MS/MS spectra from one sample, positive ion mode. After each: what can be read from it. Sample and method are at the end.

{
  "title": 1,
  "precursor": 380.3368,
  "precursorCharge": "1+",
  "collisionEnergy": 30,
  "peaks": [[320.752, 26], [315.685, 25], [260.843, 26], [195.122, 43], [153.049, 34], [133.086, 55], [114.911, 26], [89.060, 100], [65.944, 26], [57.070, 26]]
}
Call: [M+NH4]+ of C20H42O5; probably 3,6,9,12-Tetraoxatetracosan-1-ol, CCCCCCCCCCCCOCCOCCOCCOCCO or a near isomer. Estimated probability 0.75. RT 10.4 min.
Possible structures for C20H42O5 [M+NH4]+ (probability): 3,6,9,12-Tetraoxatetracosan-1-ol, CCCCCCCCCCCCOCCOCCOCCOCCO (75%) | something else (25%)
Peak formulas, by exact mass: m/z 195.122 C8H19O5+ | m/z 57.070 C4H9+

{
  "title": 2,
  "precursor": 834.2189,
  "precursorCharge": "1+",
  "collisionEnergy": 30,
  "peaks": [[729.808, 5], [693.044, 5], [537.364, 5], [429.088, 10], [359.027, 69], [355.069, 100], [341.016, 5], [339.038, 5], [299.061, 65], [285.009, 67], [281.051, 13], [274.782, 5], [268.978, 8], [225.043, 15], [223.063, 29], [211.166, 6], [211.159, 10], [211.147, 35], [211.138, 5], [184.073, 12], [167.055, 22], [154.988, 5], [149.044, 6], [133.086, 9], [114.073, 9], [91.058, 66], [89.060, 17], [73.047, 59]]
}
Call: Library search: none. No confident formula. Small ions: 133.086 C6H13O3+, 89.060 C4H9O2+. RT 10.2 min.

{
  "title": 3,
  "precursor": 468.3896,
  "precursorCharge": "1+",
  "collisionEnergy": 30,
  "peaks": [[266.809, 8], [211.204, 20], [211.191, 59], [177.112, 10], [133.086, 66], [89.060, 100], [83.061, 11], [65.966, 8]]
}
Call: [M+NH4]+ of C24H50O7; a weak lead is Hexaethylene glycol monododecyl ether, CCCCCCCCCCCCOCCOCCOCCOCCOCCOCCO or something close to it. Class: Organooxygen compounds. Estimated probability 0.51. RT 10.2 min.
Possible structures for C24H50O7 [M+NH4]+ (probability): Hexaethylene glycol monododecyl ether, CCCCCCCCCCCCOCCOCCOCCOCCOCCOCCO (27%) | something else (73%)

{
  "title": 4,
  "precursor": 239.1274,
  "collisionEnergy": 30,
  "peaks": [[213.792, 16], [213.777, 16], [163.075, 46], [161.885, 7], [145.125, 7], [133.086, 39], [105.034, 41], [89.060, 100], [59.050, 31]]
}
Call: C13H19O4+; most likely C13H18O4 as [M+H]+. No structure assigned. Class: Benzene and substituted derivatives. This scan alone may not settle the call. Estimated probability 0.91. The spectrum may be mixed. RT 10.3 min.
Peak formulas, by exact mass: m/z 163.075 C10H11O2+ loss of C3H8O2 | m/z 133.086 C6H13O3+ | m/z 105.034 C7H5O+ | m/z 89.060 C4H9O2+ | m/z 59.050 C3H7O+

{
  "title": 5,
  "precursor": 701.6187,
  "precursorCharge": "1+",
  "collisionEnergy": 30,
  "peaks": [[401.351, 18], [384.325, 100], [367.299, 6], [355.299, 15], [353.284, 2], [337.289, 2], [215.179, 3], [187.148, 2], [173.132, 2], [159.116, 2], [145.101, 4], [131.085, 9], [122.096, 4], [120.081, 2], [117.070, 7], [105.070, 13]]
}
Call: Tentative composition C44H81N2O4+. Class: Fatty Acyls. Estimated probability 0.67. RT 10.3 min.
Possible structures for C44H80N2O4 [M+H]+ (probability): CCCCCCC(O)CCCCCCCCCCC(=O)NCc1cccc(CNC(=O)CCCCCCCCCCC(O)CCCCCC)c1 (51%) | something else (49%)
Peak formulas, by exact mass: m/z 145.101 C11H13+ | m/z 131.085 C10H11+ | m/z 117.070 C9H9+ | m/z 105.070 C8H9+

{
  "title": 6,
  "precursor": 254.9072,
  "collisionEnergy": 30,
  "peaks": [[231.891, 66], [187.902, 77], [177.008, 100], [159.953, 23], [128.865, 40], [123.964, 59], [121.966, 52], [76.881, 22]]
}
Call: Reads as inorganic or metal-containing ion. Estimated probability 0.80. The spectrum may be mixed. RT 10.3 min.

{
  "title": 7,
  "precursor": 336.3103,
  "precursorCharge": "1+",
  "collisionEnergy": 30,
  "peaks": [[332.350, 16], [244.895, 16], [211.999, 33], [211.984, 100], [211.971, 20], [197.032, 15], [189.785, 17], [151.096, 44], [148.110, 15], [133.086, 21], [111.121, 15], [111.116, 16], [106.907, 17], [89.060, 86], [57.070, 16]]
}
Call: Tentative composition C18H42NO4+. Much of the strong signal is not assigned to this ion. RT 10.4 min.

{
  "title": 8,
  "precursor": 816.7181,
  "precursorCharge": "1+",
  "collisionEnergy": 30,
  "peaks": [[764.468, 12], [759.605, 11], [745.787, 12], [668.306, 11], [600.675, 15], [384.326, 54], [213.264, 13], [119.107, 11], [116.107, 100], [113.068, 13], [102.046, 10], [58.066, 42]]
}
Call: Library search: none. No confident formula. Small ions: 119.107 C6H15O2+, 116.107 C6H14NO+. RT 10.4 min.

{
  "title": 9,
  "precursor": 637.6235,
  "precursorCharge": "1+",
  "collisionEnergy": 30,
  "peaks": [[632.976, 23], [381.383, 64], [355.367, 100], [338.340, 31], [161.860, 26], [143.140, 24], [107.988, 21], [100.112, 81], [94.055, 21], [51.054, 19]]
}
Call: Tentative composition C40H81N2O3+. RT 10.3 min.

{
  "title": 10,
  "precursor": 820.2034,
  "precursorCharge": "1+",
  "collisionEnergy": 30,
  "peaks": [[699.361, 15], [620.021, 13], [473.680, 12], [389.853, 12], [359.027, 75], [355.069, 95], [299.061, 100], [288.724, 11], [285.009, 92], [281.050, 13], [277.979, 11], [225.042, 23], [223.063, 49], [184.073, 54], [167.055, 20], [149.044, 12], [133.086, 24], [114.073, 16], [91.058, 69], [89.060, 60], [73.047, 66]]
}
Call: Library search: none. No confident formula. Small ions: 149.044 C5H9O5+, 133.086 C6H13O3+, 89.060 C4H9O2+. RT 10.3 min.

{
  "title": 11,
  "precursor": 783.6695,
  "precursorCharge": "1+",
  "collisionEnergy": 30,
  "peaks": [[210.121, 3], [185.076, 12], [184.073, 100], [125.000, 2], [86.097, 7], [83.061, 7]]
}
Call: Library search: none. No confident formula. Small ions: 86.097 C5H12N+, 83.061 C4H7N2+. The spectrum may be mixed. RT 10.4 min.

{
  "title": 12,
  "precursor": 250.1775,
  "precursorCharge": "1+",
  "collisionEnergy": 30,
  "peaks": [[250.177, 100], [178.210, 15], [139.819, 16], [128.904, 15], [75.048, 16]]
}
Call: Ion formula C13H25NNaO2+; adduct and structure open. This ion alone may not settle the call. RT 10.4 min.

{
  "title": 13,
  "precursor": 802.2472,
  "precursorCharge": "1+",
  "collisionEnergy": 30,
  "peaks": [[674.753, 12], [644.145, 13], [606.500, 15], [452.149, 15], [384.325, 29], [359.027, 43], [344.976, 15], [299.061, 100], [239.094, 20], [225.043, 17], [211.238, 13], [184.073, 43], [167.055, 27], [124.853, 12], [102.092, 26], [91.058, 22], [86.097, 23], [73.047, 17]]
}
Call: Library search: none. No confident formula. Small ions: 102.092 C5H12NO+, 86.097 C5H12N+. RT 10.2 min.

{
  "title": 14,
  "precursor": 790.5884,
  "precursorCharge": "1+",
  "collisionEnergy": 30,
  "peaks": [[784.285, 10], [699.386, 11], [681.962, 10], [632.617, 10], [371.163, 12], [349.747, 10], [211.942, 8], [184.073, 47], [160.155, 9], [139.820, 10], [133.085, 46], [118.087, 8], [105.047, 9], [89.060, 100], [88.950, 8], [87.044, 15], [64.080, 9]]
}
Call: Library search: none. No confident formula. Small ions: 118.087 C5H12NO2+, 89.060 C4H9O2+, 87.044 C4H7O2+. RT 10.2 min.

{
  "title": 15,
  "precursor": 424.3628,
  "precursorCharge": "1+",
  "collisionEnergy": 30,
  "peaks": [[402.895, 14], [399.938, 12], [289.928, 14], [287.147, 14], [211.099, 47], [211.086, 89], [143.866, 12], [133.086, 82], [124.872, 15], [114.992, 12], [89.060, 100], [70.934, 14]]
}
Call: [M+NH4]+ of C22H46O6; a weak lead is Laureth-5, CCCCCCCCCCCCOCCOCCOCCOCCOCCO or something close to it. RT 10.2 min.

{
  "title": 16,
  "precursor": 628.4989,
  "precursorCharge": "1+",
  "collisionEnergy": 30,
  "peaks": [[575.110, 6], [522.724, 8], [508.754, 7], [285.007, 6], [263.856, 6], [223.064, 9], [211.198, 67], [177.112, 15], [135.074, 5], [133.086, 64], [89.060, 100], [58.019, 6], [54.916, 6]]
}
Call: [M+NH4]+ of C32H66O10; a weak lead is CCCCCCCCCCCCCCOCCOCCOCCOCCOCCOCCOCCOCCOCCO or something close to it. Class: Organooxygen compounds. Estimated probability 0.51. RT 10.3 min.
Possible structures for C32H66O10 [M+NH4]+ (probability): CCCCCCCCCCCCCCOCCOCCOCCOCCOCCOCCOCCOCCOCCO (36%) | something else (64%)
Peak formulas, by exact mass: m/z 177.112 C8H17O4+ | m/z 133.086 C6H13O3+ | m/z 89.060 C4H9O2+

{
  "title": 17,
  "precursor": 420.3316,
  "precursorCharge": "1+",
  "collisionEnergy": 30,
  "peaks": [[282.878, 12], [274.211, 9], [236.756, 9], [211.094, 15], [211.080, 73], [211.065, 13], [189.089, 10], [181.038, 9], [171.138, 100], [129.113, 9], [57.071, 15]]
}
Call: Tentative composition C22H46NO6+. Estimated probability 0.66. RT 10.4 min.
Peak formulas, by exact mass: m/z 171.138 C10H19O2+ | m/z 57.071 C4H9+

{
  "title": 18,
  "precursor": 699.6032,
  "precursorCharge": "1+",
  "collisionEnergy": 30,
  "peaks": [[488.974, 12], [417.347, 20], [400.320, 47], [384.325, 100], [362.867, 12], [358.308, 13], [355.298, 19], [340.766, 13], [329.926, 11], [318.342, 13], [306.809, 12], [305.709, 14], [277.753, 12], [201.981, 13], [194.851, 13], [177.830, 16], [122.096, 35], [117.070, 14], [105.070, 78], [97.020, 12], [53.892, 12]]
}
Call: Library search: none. Tentative formulas, best first: C44H79N2O4+, score 0.18. Small ions: 122.096 C8H12N+, 117.070 C9H9+, 105.070 C8H9+. RT 10.2 min.

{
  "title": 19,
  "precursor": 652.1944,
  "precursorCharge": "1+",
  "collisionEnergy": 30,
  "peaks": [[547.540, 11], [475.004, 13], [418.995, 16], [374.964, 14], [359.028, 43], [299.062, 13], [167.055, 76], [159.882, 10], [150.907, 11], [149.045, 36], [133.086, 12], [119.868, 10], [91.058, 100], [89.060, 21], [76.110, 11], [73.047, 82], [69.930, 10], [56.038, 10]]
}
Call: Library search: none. No confident formula. Small ions: 149.045 C5H9O5+, 133.086 C6H13O3+, 89.060 C4H9O2+. RT 10.2 min.

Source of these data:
MS platform: Thermo Q Exactive HF-X Orbitrap
Run type: pooled QC
Method: reversed phase C30, polarity switching
This injection: sample source: Plasma VLDL Fraction; material: Blood (plasma); chromatography: Reversed phase; Thermo Accucore C30 (150 x 2.1 mm, 2.6 µm); sec fraction: QC Pool
Title: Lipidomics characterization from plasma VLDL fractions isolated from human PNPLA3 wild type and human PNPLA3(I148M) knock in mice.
